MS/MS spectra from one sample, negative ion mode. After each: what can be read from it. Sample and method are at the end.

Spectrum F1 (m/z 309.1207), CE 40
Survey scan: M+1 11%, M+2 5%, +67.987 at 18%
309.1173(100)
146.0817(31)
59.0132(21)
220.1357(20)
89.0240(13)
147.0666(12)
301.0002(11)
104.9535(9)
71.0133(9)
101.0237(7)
Best ion formula, uncertain: C12H21O9-. This scan alone may not settle the call. It comes off at 4.6 min.

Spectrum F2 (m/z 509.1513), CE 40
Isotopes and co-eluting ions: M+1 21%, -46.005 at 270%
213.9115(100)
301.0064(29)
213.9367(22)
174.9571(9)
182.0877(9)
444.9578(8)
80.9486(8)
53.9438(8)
Composition C20H29O15-; not identified further. This scan alone may not settle the call. Much of the strong signal is not assigned to this ion. It comes off at 4.6 min.

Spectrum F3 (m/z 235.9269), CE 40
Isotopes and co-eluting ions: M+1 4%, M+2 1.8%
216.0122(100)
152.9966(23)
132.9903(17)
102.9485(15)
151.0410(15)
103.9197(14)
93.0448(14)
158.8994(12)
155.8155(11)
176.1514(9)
Likely inorganic or metal-containing ion. This scan alone may not settle the call. Confidence 0.78. It comes off at 4.6 min.

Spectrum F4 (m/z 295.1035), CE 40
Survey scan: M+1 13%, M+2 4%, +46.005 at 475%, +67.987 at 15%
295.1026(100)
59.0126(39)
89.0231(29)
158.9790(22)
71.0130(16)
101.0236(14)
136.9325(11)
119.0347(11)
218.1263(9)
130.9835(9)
Best ion formula, uncertain: C11H19O9-. This scan alone may not settle the call. Confidence 0.90. It comes off at 4.6 min.
Peak formulas, by exact mass: m/z 295.1026 precursor; m/z 119.0347 C4H7O4-; m/z 101.0236 C4H5O3-; m/z 89.0231 C3H5O3-; m/z 71.0130 C3H3O2-; m/z 59.0126 C2H3O2-

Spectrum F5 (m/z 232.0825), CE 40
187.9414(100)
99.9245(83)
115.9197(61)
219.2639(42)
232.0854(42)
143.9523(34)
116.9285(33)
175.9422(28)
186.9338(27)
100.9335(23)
Likely inorganic or metal-containing ion. Confidence 0.80. The spectrum may be mixed. It comes off at 4.6 min.

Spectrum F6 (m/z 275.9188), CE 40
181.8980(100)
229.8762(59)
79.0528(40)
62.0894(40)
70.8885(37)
Likely inorganic or metal-containing ion. Confidence 0.65. The spectrum may be mixed. It comes off at 4.6 min.

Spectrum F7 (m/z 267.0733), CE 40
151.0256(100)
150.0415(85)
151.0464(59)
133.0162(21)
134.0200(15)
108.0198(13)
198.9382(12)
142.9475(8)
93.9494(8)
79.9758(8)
Best ion formula, uncertain: C10H11N4O5-. Confidence 0.78. The spectrum may be mixed. It comes off at 4.6 min.
Peak formulas, by exact mass: m/z 151.0256 C5H3N4O2-; m/z 150.0415 C7H6N2O2-•; m/z 108.0198 C4H2N3O-

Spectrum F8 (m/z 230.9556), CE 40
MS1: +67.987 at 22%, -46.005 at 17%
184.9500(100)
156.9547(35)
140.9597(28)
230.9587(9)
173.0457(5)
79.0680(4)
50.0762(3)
Likely inorganic or metal-containing ion. This scan alone may not settle the call. Confidence 0.78. It comes off at 4.6 min.

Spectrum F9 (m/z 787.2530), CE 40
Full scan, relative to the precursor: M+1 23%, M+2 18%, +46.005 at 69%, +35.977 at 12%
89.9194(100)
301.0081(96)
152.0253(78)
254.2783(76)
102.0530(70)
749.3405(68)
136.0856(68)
Best ion formula, uncertain: C31H47O23-. This scan alone may not settle the call. Much of the strong signal is not assigned to this ion. It comes off at 4.6 min.

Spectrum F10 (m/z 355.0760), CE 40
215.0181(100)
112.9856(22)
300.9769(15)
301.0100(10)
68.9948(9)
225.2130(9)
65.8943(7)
Best ion formula, uncertain: C12H16N2NaO9-. This ion alone may not settle the call. Confidence 0.62. It comes off at 4.6 min.
Peak formulas, by exact mass: m/z 215.0181 C8H7O7-; m/z 112.9856 C2H2NaO4-; m/z 68.9948 CH2NaO2-

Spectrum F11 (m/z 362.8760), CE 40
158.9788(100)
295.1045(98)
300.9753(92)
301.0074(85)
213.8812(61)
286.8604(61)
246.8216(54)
Likely inorganic or metal-containing ion. Confidence 0.65. The spectrum may be mixed. It comes off at 4.6 min.

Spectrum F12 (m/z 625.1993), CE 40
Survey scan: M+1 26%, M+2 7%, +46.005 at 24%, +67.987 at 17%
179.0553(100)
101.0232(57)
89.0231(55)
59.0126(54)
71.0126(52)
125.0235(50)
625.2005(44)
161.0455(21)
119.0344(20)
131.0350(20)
[M-H]- of C25H38O18; a weak lead is COc1ccc(OC2OC(COC3OC(COC4OC(CO)C(O)C(O)C4O)C(O)C(O)C3O)C(O)C(O)C2O)cc1O or something close to it. Confidence 0.51. It comes off at 4.6 min.
Peak formulas, by exact mass: m/z 625.2005 precursor; m/z 179.0553 C6H11O6-; m/z 125.0235 C6H5O3-; m/z 119.0344 C4H7O4-; m/z 101.0232 C4H5O3-; m/z 89.0231 C3H5O3-; m/z 71.0126 C3H3O2-; m/z 59.0126 C2H3O2-

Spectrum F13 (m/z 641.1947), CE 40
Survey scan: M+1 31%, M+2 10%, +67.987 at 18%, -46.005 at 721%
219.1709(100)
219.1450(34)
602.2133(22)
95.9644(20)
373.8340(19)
Composition C25H37O19-; not identified further. This ion alone may not settle the call. Much of the strong signal is not assigned to this ion. It comes off at 4.6 min.

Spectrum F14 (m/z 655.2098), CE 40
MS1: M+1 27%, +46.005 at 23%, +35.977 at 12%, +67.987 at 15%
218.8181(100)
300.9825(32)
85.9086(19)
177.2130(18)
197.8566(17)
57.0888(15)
Best ion formula, uncertain: C26H39O19-. This scan alone may not settle the call. Much of the strong signal is not assigned to this ion. It comes off at 4.6 min.

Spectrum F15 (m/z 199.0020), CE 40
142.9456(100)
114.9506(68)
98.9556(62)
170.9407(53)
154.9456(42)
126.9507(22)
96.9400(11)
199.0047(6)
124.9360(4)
Likely inorganic or metal-containing ion. Confidence 0.80. The spectrum may be mixed. It comes off at 4.6 min.

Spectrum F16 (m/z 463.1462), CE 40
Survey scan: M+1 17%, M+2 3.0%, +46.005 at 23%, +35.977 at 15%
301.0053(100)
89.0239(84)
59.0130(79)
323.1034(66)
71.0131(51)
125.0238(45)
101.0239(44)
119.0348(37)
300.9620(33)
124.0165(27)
Best ion formula, uncertain: C19H27O13-. It comes off at 4.6 min.

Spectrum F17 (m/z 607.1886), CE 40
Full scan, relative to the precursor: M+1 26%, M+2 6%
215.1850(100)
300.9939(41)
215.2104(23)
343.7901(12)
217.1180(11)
Best ion formula, uncertain: C25H35O17-. This ion alone may not settle the call. Much of the strong signal is not assigned to this ion. It comes off at 4.6 min.

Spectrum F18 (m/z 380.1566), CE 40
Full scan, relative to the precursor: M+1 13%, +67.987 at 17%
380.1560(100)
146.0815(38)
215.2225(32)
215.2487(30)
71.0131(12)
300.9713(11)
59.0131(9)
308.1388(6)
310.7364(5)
Unknown. It comes off at 4.6 min.

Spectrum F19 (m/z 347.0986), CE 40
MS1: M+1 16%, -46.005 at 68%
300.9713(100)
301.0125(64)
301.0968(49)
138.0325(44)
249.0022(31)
Composition C14H19O10-; not identified further. This scan alone may not settle the call. Much of the strong signal is not assigned to this ion. It comes off at 4.6 min.

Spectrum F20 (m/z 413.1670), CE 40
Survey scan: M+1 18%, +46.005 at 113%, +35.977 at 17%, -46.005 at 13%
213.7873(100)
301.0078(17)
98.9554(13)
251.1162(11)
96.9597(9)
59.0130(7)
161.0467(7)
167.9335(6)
Composition C16H29O12-; not identified further. This scan alone may not settle the call. Much of the strong signal is not assigned to this ion. It comes off at 4.6 min.

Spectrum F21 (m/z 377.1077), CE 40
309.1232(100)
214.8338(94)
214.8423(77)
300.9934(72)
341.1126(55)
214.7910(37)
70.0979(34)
Best ion formula, uncertain: C15H21O11-. This scan alone may not settle the call. Much of the strong signal is not assigned to this ion. The spectrum may be mixed. It comes off at 4.6 min.

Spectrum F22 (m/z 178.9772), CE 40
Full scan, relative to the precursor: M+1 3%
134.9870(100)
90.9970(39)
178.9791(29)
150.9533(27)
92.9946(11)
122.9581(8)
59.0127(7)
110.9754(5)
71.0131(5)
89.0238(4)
Mass differences fit CO2 to 134.9870. It comes off at 4.6 min.

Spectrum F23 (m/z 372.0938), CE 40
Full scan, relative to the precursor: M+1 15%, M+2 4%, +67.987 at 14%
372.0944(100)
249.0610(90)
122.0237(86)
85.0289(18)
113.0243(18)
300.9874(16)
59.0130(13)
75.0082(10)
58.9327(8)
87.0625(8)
No confident match or formula. It comes off at 4.6 min.

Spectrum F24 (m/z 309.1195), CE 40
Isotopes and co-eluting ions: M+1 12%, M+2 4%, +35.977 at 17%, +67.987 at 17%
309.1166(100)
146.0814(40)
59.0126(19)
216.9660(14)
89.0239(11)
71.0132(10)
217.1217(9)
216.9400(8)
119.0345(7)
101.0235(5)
Best ion formula, uncertain: C12H21O9-. This scan alone may not settle the call. It comes off at 4.6 min.

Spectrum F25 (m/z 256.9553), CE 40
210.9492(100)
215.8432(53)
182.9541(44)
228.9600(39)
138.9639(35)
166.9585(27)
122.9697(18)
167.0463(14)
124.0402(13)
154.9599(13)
Likely inorganic or metal-containing ion. Confidence 0.80. The spectrum may be mixed. It comes off at 4.6 min.

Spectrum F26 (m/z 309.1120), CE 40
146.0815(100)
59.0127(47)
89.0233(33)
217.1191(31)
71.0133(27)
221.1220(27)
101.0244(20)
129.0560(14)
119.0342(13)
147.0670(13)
Unknown. The spectrum may be mixed. It comes off at 4.6 min.

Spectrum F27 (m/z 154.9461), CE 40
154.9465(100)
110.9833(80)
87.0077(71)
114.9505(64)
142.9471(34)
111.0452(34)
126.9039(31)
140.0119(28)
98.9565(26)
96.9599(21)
No confident match or formula. The spectrum may be mixed. It comes off at 4.6 min.

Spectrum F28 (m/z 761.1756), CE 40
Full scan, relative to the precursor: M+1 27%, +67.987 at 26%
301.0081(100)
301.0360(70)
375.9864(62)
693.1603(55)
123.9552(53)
Best ion formula, uncertain: C29H36F3O20-. This ion alone may not settle the call. Confidence 0.74. It comes off at 4.6 min.

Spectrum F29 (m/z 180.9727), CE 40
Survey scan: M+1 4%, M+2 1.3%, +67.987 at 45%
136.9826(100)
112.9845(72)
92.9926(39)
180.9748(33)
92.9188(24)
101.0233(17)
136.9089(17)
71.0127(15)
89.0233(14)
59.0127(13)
Likely inorganic or metal-containing ion. Confidence 0.80. It comes off at 4.7 min.

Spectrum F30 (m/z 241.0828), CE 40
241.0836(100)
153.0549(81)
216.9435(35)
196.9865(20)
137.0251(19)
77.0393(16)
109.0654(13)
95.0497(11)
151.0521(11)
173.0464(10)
No annotation. The spectrum may be mixed. It comes off at 4.7 min.

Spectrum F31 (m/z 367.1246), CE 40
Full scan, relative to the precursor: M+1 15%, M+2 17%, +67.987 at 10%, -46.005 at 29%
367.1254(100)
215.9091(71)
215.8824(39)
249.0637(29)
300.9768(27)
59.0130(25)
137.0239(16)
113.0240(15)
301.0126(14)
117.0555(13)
Not annotated. It comes off at 4.7 min.

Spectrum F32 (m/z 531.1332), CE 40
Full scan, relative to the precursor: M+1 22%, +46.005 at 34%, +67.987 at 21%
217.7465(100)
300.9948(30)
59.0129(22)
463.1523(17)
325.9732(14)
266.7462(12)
Composition C20H28NaO15-; not identified further. This ion alone may not settle the call. Much of the strong signal is not assigned to this ion. It comes off at 4.7 min.

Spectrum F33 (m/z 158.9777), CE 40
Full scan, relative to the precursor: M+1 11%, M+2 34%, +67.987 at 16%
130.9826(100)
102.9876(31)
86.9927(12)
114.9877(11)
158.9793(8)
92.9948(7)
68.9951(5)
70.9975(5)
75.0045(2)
Reads as magnesium adduct ion (MgC3H3O6-). Confidence 0.86. It comes off at 4.7 min.

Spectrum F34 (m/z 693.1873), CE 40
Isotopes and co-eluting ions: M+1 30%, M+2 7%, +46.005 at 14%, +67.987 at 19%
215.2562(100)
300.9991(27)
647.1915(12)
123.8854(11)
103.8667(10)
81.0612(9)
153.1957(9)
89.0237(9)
Composition C26H38NaO20-; not identified further. This ion alone may not settle the call. Much of the strong signal is not assigned to this ion. It comes off at 4.7 min.

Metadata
Sample origin: Triticum aestivum
MS platform: Thermo Q Exactive HF-X Orbitrap
Study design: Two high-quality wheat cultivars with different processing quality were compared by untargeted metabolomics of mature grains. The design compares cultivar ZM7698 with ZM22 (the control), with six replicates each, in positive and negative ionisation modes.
Sample metadata: strain: Zhengmai 7698; extract: 80% methanol; material: grain; method: negative polarity, C18; sample source: wheat grains
Project: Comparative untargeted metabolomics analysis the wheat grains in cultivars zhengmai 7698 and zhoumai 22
